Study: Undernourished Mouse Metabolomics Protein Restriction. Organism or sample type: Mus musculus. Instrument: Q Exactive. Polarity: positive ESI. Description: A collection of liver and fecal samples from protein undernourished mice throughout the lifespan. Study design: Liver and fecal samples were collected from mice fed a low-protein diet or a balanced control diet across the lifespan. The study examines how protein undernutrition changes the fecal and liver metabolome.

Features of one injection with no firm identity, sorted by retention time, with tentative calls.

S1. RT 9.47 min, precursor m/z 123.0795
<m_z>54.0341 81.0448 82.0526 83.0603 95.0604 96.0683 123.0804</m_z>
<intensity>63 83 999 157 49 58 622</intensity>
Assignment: Ion formula probably C8H11O+. A better scan would help confirm this. Much of the strong signal is not assigned to this ion.

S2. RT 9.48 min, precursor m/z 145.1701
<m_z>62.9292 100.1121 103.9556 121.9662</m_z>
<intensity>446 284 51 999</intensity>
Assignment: Likely formula C8H20N2 ([M+H]+, ion C8H21N2+). Much of the strong signal is not assigned to this ion.

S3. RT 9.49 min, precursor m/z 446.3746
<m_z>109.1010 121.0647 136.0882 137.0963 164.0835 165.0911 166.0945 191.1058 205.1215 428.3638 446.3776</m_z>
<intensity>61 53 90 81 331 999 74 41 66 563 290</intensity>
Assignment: Precursor loses H2O to 428.3638. Ranked ion formulas (unconfirmed): C27H48N3O2+ (80% of fragment height). Top candidate: [M+H]+ of C27H47N3O2. Under C27H48N3O2+: fragment formulas: 428.3638 C27H46N3O+, 205.1215 C13H17O2+, 191.1058 C12H15O2+, 165.0911 C10H13O2+, 137.0963 C9H13O+, 121.0647 C8H9O+, 109.1010 C8H13+.

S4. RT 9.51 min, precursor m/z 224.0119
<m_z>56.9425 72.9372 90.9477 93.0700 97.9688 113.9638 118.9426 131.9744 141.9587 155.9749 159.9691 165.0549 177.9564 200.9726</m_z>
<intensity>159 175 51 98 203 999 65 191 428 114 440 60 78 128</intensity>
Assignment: Reads as inorganic or metal-containing ion. Confidence 0.80.

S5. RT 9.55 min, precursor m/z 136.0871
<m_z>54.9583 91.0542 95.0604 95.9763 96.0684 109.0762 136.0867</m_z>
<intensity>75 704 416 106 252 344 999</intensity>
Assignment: Composition C7H10N3+; not identified further. Confidence 1.00.
Peak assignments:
- m/z 95.0604 C5H7N2+ (loss of C2H3N)
- m/z 109.0762 C6H9N2+ (loss of HCN)
- m/z 136.0867 C7H10N3+ precursor

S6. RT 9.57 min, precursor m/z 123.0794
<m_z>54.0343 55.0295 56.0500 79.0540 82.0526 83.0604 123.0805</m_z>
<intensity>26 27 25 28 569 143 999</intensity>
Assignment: Ion formula probably C8H11O+. A better scan would help confirm this.

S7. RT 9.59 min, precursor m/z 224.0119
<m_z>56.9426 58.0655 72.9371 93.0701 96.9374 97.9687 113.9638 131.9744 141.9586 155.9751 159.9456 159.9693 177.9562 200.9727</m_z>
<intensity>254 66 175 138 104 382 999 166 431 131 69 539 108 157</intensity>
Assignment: Reads as inorganic or metal-containing ion. Confidence 0.80.

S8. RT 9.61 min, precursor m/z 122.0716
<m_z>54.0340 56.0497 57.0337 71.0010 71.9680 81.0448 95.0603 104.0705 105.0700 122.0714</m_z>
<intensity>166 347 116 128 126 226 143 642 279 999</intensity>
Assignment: Ion formula probably C6H8N3+.
